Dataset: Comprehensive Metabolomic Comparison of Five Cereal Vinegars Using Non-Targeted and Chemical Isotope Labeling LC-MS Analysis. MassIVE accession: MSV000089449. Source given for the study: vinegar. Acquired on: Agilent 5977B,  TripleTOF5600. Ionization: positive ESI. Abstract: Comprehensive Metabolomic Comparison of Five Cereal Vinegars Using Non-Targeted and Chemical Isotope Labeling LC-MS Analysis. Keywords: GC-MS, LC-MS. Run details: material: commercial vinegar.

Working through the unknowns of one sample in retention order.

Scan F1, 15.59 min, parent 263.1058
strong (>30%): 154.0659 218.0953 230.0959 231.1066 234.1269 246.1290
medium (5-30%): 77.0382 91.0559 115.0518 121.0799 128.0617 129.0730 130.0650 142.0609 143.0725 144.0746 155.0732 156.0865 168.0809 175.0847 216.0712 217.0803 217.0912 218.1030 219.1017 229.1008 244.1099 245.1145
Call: Likely calcium adduct ion: CaC12H19N2O2+.

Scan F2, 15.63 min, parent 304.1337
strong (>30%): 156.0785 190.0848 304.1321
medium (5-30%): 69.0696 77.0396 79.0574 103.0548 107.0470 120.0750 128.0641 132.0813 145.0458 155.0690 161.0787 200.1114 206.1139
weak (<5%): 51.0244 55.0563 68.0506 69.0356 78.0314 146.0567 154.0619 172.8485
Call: By mass alone: 132.0813 C9H10N+, 103.0548 C8H7+, 77.0396 C6H5+, 69.0696 C5H9+, 68.0506 C4H6N+. No formula scored well. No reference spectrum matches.

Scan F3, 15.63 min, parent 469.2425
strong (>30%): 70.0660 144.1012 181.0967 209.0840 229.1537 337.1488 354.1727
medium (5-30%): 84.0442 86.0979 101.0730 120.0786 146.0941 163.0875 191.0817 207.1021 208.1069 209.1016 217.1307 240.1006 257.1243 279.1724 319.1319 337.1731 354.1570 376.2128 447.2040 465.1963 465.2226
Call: By mass alone: 84.0442 C4H6NO+, 70.0660 C4H8N+. No formula scored well. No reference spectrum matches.

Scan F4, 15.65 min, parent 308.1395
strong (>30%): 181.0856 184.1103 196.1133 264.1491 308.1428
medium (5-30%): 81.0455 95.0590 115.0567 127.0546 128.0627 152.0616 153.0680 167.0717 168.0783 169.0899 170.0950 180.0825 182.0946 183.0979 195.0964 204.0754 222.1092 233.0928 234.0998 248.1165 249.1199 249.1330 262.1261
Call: Precursor loses CO2 to 264.1491. By mass alone: 127.0546 C10H7+, 81.0455 C4H5N2+. No formula scored well. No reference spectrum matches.

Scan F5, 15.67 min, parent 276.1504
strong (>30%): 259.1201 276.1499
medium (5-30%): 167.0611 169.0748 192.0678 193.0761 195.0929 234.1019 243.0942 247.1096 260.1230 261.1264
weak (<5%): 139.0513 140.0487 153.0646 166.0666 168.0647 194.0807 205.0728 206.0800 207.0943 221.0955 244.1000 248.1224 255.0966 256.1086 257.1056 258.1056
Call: Likely formula C18H17N3 ([M+H]+, ion C18H18N3+).

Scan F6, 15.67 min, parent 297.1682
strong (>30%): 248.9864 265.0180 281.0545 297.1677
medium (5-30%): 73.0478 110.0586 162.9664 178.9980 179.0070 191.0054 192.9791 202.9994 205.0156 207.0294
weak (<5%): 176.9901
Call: Likely siloxane background ion.

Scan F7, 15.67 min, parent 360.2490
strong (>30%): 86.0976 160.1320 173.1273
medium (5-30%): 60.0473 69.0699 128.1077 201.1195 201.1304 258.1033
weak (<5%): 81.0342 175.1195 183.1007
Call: By mass alone: 86.0976 C5H12N+, 69.0699 C5H9+. No formula scored well. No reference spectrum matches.

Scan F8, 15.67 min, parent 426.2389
strong (>30%): 86.0966 [C5H12N+] 120.0805 [C8H10N+] 233.1663 [C14H21N2O+ (C10H11NO3 lost)]
medium (5-30%): 69.0748 122.0570 194.0265 261.1510 [C16H21O3+ (C8H11N3O lost)] 261.1672 346.1721 362.1681 408.1747 408.2101 426.2332
Call: Tentatively Leu-Phe-Phe, CC(C)CC(N)C(=O)NC(Cc1ccccc1)C(=O)NC(Cc1ccccc1)C(=O)O or a related isomer (C24H31N3O4, [M+H]+).
Chance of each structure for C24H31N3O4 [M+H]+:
  Leu-Phe-Phe, CC(C)CC(N)C(=O)NC(Cc1ccccc1)C(=O)NC(Cc1ccccc1)C(=O)O: 0.15
  Phe-Leu-Phe, CC(C)CC(NC(=O)C(N)Cc1ccccc1)C(=O)NC(Cc1ccccc1)C(=O)O: 0.06
  Ile-Phe-Phe, CCC(C)C(N)C(=O)NC(Cc1ccccc1)C(=O)NC(Cc1ccccc1)C(=O)O: 0.03
  other: 0.76

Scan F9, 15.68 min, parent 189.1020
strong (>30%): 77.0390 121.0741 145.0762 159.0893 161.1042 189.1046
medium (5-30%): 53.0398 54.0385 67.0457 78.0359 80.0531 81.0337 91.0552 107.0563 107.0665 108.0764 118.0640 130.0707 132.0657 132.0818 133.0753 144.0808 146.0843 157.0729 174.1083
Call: Precursor loses CH3NO to 144.0808. By mass alone: 145.0762 C9H9N2+, 144.0808 C10H10N+, 132.0818 C9H10N+, 91.0552 C7H7+, 77.0390 C6H5+, 53.0398 C4H5+. No formula scored well. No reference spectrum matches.

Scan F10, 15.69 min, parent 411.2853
strong (>30%): 245.1035 375.2638 [C22H35N2O3+ (2 H2O lost)] 393.2757 [C22H37N2O4+ (H2O lost)]
medium (5-30%): 72.0839 107.0497 [C7H7O+] 128.0570 145.0625 156.0866 164.0683 177.0551 [C10H9O3+] 179.1078 [C11H15O2+] 187.0973 [C9H15O4+] 190.0887 193.0979 [C10H13N2O2+] 217.1107 [C13H15NO2+•] 218.1171 [C13H16NO2+ (C9H23NO3 lost)] 236.1260 244.1048 [C10H16N2O5+•] 262.1424 269.1497 [C13H21N2O4+ (C9H18O lost)] 340.2250 [C19H32O5+•] 358.2344 358.2511 375.2463 393.1136 393.1583 393.2484 411.2877 [C22H39N2O5+ (precursor)]
Call: Best ion formula, uncertain: C22H39N2O5+.

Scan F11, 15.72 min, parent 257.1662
strong (>30%): 128.0624 [C10H8+•] 186.0938 188.0996 198.0919 [C13H12NO+ (C3H9N lost)] 239.1547 [C16H19N2+ (H2O lost)] 240.1404 [C16H18NO+ (NH3 lost)]
medium (5-30%): 65.0392 [C5H5+ (C11H16N2O lost)] 67.0584 70.0641 72.0812 [C4H10N+ (C12H11NO lost)] 73.0655 [C4H9O+ (C12H12N2 lost)] 81.0318 93.0686 103.0590 105.0695 [C8H9+ (C8H12N2O lost)] 115.0570 127.0442 127.0529 145.0939 168.0784 170.0988 185.0961 [C13H13O+ (C3H8N2 lost)] 188.1100 196.1071 207.1071 211.1110 [C15H15O+ (CH6N2 lost)] 222.1254 236.0578
Call: Best ion formula, uncertain: C16H21N2O+. This scan alone may not settle the call.

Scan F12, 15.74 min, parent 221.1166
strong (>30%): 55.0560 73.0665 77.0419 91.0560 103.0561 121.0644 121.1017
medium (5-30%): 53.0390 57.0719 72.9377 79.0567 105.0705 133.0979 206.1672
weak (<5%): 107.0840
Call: Best ion formula, uncertain: C13H17O3+. This spectrum alone may not be enough to confirm it. Some main peaks are unassigned, so the spectrum may be mixed.

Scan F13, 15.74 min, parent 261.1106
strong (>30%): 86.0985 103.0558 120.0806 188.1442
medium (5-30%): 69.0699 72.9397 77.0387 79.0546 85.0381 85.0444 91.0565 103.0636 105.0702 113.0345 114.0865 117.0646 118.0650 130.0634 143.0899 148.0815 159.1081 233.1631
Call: By mass alone: 120.0806 C8H10N+, 118.0650 C8H8N+, 113.0345 C4H5N2O2+, 105.0702 C8H9+, 79.0546 C6H7+, 77.0387 C6H5+, 69.0699 C5H9+. No formula scored well. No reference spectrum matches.

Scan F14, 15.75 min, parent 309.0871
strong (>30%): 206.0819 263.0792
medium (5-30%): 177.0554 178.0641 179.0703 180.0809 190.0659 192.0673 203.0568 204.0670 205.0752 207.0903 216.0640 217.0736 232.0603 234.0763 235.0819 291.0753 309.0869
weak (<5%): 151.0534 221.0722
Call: Ion formula C17H13N2O4+; adduct and structure open.

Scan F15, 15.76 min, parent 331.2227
strong (>30%): 144.1020 [C7H14NO2+ (C9H17NO3 lost)]
medium (5-30%): 69.0719 70.0671 86.0980 98.0987 120.0777 144.1342 160.1343 [C8H18NO2+ (C8H13NO3 lost)] 188.1437 [C13H18N+ (C3H13NO5 lost)] 234.1487 [C14H20NO2+ (C2H11NO3 lost)] 313.0426
weak (<5%): 76.0398 [C2H6NO2+] 174.9927 243.0902
Call: Best ion formula, uncertain: C16H31N2O5+. Class: Carboxylic acids and derivatives.

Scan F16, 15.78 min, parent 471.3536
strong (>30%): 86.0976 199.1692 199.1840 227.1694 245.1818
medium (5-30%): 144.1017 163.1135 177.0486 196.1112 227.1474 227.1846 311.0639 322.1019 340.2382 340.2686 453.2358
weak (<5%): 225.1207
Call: Best ion formula, uncertain: C24H47N4O5+.

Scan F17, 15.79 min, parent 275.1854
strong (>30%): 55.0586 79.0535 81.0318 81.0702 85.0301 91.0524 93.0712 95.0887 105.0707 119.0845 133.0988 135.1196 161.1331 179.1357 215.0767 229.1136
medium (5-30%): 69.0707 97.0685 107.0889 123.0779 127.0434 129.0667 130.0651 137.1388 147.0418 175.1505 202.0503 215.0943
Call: Best ion formula, uncertain: C14H27O5+. Some main peaks are unassigned, so the spectrum may be mixed.

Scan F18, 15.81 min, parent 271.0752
strong (>30%): 153.9973 [C6H4NO2S+ (C5H11NO2 lost)] 225.0695 [C10H13N2O2S+ (CH2O2 lost)]
medium (5-30%): 81.0712 [C6H9+ (C5H6N2O4S lost)] 91.0546 [C7H7+ (C4H8N2O4S lost)] 111.9864 [C4H2NOS+ (C7H13NO3 lost)] 152.0717 [C8H10NO2+ (C3H5NO2S lost)] 194.0917 207.0624
weak (<5%): 253.1037
Call: Best ion formula, uncertain: C11H15N2O4S+.
Chance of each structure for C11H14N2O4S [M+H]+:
  3-methyl-2-[(2-nitrophenyl)sulfanylamino]butanoic acid, CC(C)C(NSc1ccccc1[N+](=O)[O-])C(=O)O: 0.11
  other: 0.89

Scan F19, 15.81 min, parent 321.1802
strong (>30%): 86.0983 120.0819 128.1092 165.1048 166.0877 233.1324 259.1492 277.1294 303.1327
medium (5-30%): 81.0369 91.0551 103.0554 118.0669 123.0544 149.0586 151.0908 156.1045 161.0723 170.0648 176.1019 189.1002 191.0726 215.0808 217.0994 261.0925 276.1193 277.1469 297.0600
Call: Likely formula C17H24N2O4 ([M+H]+, ion C17H25N2O4+). Some main peaks are unassigned, so the spectrum may be mixed.
